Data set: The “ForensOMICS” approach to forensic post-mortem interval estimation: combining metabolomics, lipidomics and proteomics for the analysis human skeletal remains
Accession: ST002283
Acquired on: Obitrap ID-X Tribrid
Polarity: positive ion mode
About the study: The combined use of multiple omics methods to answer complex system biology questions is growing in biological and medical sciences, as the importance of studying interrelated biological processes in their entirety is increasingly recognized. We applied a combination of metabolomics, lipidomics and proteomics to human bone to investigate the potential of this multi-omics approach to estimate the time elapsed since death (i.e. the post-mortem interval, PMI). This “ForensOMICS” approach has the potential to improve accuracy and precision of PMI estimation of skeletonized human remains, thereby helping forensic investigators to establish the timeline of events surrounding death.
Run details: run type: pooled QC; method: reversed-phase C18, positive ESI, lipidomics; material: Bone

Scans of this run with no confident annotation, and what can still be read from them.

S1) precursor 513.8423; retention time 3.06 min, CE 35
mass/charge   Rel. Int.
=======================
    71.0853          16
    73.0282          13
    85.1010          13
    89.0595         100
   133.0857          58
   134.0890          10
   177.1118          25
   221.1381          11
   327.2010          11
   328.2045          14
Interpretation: Reads as inorganic or metal-containing ion. This scan alone may not settle the call. Estimated probability 0.78.

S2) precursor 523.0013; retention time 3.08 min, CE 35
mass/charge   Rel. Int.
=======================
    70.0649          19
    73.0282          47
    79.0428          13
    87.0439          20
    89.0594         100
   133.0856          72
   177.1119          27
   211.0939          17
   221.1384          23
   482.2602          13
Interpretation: Low-mass fragments fit 89.0594 C4H9O2+, 87.0439 C4H7O2+, 73.0282 C3H5O2+, 70.0649 C4H8N+. Formula: undetermined. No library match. The spectrum may be mixed.

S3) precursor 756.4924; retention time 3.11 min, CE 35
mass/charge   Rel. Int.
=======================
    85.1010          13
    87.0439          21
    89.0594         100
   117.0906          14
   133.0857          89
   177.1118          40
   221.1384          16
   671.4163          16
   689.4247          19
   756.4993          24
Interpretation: C40H70NO12+; most likely C40H66O12 as [M+NH4]+. No structure assigned. This scan alone may not settle the call. Estimated probability 0.87. The spectrum may be mixed.
Peaks: 689.4247: C39H61O10+; 671.4163: C39H59O9+; 221.1384: C10H21O5+; 117.0906: C6H13O2+; 89.0594: C4H9O2+; 87.0439: C4H7O2+; 85.1010: C6H13+

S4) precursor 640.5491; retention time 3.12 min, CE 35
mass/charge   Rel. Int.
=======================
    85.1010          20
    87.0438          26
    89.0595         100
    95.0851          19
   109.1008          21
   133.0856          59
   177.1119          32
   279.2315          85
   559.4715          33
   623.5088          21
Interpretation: Low-mass fragments fit 109.1008 C8H13+, 95.0851 C7H11+, 89.0595 C4H9O2+, 87.0438 C4H7O2+, 85.1010 C6H13+. Formula: undetermined. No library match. The spectrum may be mixed.

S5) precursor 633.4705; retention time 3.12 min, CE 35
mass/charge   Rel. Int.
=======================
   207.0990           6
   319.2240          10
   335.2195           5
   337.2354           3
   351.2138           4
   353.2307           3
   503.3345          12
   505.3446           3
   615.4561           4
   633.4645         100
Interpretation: Formula candidates: C36H66NaO7+ (61% of fragment height). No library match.

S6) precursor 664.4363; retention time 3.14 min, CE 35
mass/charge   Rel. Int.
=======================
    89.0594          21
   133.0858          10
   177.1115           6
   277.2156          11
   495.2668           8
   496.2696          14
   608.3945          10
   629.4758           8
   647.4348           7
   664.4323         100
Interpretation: Low-mass fragments fit 89.0594 C4H9O2+. Formula: undetermined. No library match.

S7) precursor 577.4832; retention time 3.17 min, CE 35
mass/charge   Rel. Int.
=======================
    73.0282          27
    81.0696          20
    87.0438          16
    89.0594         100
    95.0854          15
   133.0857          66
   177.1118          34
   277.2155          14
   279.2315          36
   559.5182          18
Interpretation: Tentative composition C36H65O5+. This spectrum alone may not be enough to confirm it. Estimated probability 0.60. The spectrum may be mixed.
Peaks: 279.2315: C18H31O2+; 277.2155: C18H29O2+; 95.0854: C7H11+; 87.0438: C4H7O2+; 81.0696: C6H9+; 73.0282: C3H5O2+

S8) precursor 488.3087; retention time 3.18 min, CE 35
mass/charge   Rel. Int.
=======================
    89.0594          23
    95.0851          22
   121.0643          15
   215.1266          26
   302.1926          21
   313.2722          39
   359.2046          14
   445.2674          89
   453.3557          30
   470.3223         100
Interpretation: Tentative composition C23H48NNaO6P+. This scan alone may not settle the call. Estimated probability 0.68.
Peaks: 445.2674: C21H43NaO6P+; 313.2722: C19H37O3+; 121.0643: C8H9O+; 95.0851: C7H11+

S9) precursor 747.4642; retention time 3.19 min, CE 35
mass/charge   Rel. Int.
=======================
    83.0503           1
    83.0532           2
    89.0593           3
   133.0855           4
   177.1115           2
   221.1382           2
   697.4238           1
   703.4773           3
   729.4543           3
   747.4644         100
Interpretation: Tentatively Nigericin, COC1CC(CC2CCC(C)C(C(C)C(=O)O)O2)OC2(OC(C)(C3CCC(C)(C4OC(C5OC(O)(CO)C(C)CC5C)CC4C)O3)CC2C)C1C or a related isomer (C40H68O11, [M+Na]+). Estimated probability 0.60. The spectrum may be mixed.
Candidates for C40H68O11 [M+Na]+, with the chance of each: 0.26 Nigericin, COC1CC(CC2CCC(C)C(C(C)C(=O)O)O2)OC2(OC(C)(C3CCC(C)(C4OC(C5OC(O)(CO)C(C)CC5C)CC4C)O3)CC2C)C1C; 0.13 COC1CC(CC(O)CCC(C)=CC(C)C(=O)O)OC2(OC(C)(C3CCC(C)(C4OC(C5OC(O)(CO)C(C)CC5C)CC4C)O3)CC2C)C1C; 0.08 CC1CC(C)C(O)(CO)OC1C1CC(C)C(C2(C)CCC(C3(C)CC(C)C4(OC(CC5CCC(C)C(C(C)C(=O)O)O5)CC(CO)C4C)O3)O2)O1; 0.53 something else
Peaks: 747.4644: C40H68NaO11+ (precursor); 729.4543: C40H66NaO10+

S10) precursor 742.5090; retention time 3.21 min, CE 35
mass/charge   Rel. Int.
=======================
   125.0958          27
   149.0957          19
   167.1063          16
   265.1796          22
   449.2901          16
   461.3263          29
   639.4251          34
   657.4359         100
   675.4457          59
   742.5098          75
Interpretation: Tentatively Nigericin, COC1CC(CC2CCC(C)C(C(C)C(=O)O)O2)OC2(OC(C)(C3CCC(C)(C4OC(C5OC(O)(CO)C(C)CC5C)CC4C)O3)CC2C)C1C (C40H68O11, [M+NH4]+). Estimated probability 0.52.
Candidates for C40H68O11 [M+NH4]+, with the chance of each: 0.52 Nigericin, COC1CC(CC2CCC(C)C(C(C)C(=O)O)O2)OC2(OC(C)(C3CCC(C)(C4OC(C5OC(O)(CO)C(C)CC5C)CC4C)O3)CC2C)C1C; 0.14 Abierixin, COC1CC(CC(O)CCC(C)C=C(C)C(=O)O)OC2(OC(C)(C3CCC(C)(C4OC(C5OC(O)(CO)C(C)CC5C)CC4C)O3)CC2C)C1C; 0.34 something else
Peaks: 742.5098: C40H72NO11+ (precursor); 675.4457: C39H63O9+; 657.4359: C39H61O8+; 639.4251: C39H59O7+; 461.3263: C28H45O5+; 449.2901: C26H41O6+; 265.1796: C16H25O3+; 167.1063: C10H15O2+; 149.0957: C10H13O+; 125.0958: C8H13O+

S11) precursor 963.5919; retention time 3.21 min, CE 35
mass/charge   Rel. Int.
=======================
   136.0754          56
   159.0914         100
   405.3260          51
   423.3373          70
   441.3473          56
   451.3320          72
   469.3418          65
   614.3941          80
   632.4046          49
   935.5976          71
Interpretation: Precursor loses CO to 935.5976. Low-mass fragments fit 159.0914 C10H11N2+, 136.0754 C8H10NO+. Formula: undetermined. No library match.

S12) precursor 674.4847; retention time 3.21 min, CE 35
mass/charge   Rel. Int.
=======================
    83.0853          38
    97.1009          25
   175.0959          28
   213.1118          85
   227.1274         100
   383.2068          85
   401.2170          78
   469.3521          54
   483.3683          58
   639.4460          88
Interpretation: Tentative composition C36H68NO10+.
Peaks: 639.4460: C36H63O9+; 483.3683: C28H51O6+; 469.3521: C27H49O6+; 401.2170: C20H33O8+; 227.1274: C12H19O4+; 213.1118: C11H17O4+; 175.0959: C8H15O4+; 97.1009: C7H13+; 83.0853: C6H11+

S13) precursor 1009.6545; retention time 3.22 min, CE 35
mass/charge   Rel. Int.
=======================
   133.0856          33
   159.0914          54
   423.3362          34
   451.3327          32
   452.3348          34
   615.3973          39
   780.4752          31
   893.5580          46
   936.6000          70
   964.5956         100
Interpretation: Precursor loses C2H7N to 964.5956. Low-mass fragments fit 159.0914 C10H11N2+. Formula: undetermined. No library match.

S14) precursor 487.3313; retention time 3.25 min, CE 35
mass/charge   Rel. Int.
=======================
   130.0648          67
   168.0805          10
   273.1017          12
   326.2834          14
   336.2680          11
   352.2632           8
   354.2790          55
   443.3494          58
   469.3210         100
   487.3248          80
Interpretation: Precursor loses H2O to 469.3210. Low-mass fragments fit 130.0648 C9H8N+. Formula: undetermined. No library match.

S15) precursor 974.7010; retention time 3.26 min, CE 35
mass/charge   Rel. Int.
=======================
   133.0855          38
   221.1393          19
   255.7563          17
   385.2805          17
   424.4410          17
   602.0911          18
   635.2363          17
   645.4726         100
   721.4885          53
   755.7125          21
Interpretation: Formula: undetermined. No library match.

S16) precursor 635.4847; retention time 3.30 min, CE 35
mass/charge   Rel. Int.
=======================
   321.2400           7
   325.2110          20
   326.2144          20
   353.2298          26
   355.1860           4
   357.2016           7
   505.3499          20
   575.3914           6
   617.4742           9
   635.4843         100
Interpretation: Tentative composition C36H68NaO7+.
Peaks: 635.4843: C36H68NaO7+ (precursor); 617.4742: C36H66NaO6+; 505.3499: C28H50NaO6+; 353.2298: C18H34NaO5+; 321.2400: C18H34NaO3+

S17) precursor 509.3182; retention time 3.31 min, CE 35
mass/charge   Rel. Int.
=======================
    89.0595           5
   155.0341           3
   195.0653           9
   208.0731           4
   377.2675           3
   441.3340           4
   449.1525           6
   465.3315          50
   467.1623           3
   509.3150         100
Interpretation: Low-mass fragments fit 155.0341 C7H7O4+, 89.0595 C4H9O2+. Formula: undetermined. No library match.

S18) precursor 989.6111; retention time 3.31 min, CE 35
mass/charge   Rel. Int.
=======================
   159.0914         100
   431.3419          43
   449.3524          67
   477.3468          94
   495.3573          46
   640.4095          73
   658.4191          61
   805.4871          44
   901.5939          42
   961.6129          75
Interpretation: Precursor loses CO to 961.6129. Low-mass fragments fit 159.0914 C10H11N2+. Formula: undetermined. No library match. The spectrum may be mixed.

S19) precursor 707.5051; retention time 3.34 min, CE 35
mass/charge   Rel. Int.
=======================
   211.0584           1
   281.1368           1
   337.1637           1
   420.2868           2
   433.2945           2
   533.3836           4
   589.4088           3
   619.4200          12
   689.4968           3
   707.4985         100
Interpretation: Formula: undetermined. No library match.

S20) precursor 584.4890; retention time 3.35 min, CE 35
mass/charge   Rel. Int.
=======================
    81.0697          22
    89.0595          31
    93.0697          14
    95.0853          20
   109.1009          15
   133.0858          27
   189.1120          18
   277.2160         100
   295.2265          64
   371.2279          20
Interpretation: Tentative composition C34H66NO6+. Estimated probability 0.54.
Peaks: 295.2265: C18H31O3+; 277.2160: C18H29O2+; 189.1120: C9H17O4+; 109.1009: C8H13+; 95.0853: C7H11+; 93.0697: C7H9+; 81.0697: C6H9+

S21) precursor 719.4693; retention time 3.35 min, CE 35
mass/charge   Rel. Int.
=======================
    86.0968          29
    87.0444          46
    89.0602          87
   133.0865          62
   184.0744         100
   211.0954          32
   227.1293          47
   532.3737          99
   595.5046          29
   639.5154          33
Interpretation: Low-mass fragments fit 87.0444 C4H7O2+, 86.0968 C5H12N+. Formula: undetermined. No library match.

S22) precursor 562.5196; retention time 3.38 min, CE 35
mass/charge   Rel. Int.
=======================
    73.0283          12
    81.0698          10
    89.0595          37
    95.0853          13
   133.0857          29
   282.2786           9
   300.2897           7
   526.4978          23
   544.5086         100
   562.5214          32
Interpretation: Tentative composition C36H68NO3+. Estimated probability 0.59. The spectrum may be mixed.
Peaks: 562.5214: C36H68NO3+ (precursor); 544.5086: C36H66NO2+; 526.4978: C36H64NO+; 300.2897: C18H38NO2+; 282.2786: C18H36NO+; 95.0853: C7H11+; 81.0698: C6H9+; 73.0283: C3H5O2+

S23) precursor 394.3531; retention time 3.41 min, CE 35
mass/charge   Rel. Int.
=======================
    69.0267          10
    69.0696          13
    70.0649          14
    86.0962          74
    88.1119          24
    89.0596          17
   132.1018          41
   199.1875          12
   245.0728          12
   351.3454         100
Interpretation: Low-mass fragments fit 132.1018 C6H14NO2+, 89.0596 C4H9O2+, 88.1119 C5H14N+, 86.0962 C5H12N+, 70.0649 C4H8N+, 69.0696 C5H9+. Formula: undetermined. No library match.

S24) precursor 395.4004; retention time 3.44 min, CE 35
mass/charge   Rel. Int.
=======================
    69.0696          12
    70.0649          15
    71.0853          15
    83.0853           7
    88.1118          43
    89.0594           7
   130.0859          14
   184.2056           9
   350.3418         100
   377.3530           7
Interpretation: Precursor loses C2H7N to 350.3418. Low-mass fragments fit 130.0859 C6H12NO2+, 89.0594 C4H9O2+, 88.1118 C5H14N+, 83.0853 C6H11+, 71.0853 C5H11+, 70.0649 C4H8N+, 69.0696 C5H9+. Formula candidates: C25H51N2O+ (69% of fragment height). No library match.

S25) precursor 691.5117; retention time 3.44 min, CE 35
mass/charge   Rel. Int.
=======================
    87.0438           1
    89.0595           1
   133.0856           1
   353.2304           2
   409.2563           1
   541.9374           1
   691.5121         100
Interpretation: C39H72NaO8+; most likely C39H72O8 as [M+Na]+. No structure assigned. This scan alone may not settle the call. Estimated probability 0.89.
Peaks: 691.5121: C39H72NaO8+ (precursor); 87.0438: C4H7O2+

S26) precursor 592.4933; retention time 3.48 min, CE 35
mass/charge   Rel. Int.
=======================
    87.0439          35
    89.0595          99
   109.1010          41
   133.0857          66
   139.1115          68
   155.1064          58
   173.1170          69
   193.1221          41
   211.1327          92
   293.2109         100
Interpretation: Tentative composition C36H66NO5+. This ion alone may not settle the call. Estimated probability 0.55. The spectrum may be mixed.
Peaks: 293.2109: C18H29O3+; 211.1327: C12H19O3+; 193.1221: C12H17O2+; 173.1170: C9H17O3+; 155.1064: C9H15O2+; 139.1115: C9H15O+; 109.1010: C8H13+; 87.0439: C4H7O2+

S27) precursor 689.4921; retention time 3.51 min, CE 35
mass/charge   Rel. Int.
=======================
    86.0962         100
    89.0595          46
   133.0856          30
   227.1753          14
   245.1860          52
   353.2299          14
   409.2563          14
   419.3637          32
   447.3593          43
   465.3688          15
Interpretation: Low-mass fragments fit 89.0595 C4H9O2+, 86.0962 C5H12N+. Formula: undetermined. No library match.

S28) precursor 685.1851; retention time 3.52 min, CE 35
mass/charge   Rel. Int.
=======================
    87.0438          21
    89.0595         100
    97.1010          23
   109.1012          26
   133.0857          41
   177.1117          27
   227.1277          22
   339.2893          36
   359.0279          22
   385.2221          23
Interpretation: Low-mass fragments fit 109.1012 C8H13+, 97.1010 C7H13+, 89.0595 C4H9O2+, 87.0438 C4H7O2+. Formula: undetermined. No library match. The spectrum may be mixed.

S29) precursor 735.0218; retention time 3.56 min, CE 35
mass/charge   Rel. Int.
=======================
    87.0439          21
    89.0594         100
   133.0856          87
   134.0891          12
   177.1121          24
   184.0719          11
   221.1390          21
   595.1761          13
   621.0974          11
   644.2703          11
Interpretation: Low-mass fragments fit 89.0594 C4H9O2+, 87.0439 C4H7O2+. Formula: undetermined. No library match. The spectrum may be mixed.

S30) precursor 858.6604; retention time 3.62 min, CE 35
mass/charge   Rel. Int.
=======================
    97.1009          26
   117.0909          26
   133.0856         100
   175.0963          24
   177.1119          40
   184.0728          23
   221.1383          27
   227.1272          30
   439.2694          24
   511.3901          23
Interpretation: Low-mass fragments fit 117.0909 C6H13O2+, 97.1009 C7H13+. Formula: undetermined. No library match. The spectrum may be mixed.

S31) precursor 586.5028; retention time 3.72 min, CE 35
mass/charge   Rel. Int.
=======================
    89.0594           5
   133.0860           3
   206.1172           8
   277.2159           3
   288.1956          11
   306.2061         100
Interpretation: Formula: undetermined. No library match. The spectrum may be mixed.

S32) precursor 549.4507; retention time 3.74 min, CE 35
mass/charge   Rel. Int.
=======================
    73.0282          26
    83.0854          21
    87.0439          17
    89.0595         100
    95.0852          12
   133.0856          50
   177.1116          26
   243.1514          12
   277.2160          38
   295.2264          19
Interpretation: Low-mass fragments fit 95.0852 C7H11+, 89.0595 C4H9O2+, 87.0439 C4H7O2+, 83.0854 C6H11+, 73.0282 C3H5O2+. Formula: undetermined. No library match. The spectrum may be mixed.

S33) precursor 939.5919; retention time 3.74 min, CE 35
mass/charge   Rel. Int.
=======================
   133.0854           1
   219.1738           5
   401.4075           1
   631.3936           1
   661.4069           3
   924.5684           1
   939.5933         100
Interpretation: Tentative composition C56H84NaO10+. Estimated probability 0.51.
Candidates for C56H84O10 [M+Na]+, with the chance of each: 0.39 CC(C)(C)c1cc(CCC(=O)OCC(CO)(COC(=O)CCc2cc(C(C)(C)C)c(O)c(C(C)(C)C)c2)COC(=O)CCc2cc(C(C)(C)C)c(O)c(C(C)(C)C)c2)cc(C(C)(C)C)c1O; 0.61 something else
Peaks: 939.5933: C56H84NaO10+ (precursor); 924.5684: C55H81NaO10+•; 631.3936: C38H56NaO6+; 219.1738: C15H23O+

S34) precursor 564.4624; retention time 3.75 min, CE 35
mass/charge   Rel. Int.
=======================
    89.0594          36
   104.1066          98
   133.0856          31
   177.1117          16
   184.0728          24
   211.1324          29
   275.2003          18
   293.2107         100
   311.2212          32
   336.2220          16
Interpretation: Low-mass fragments fit 104.1066 C5H14NO+, 89.0594 C4H9O2+. Formula: undetermined. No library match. The spectrum may be mixed.
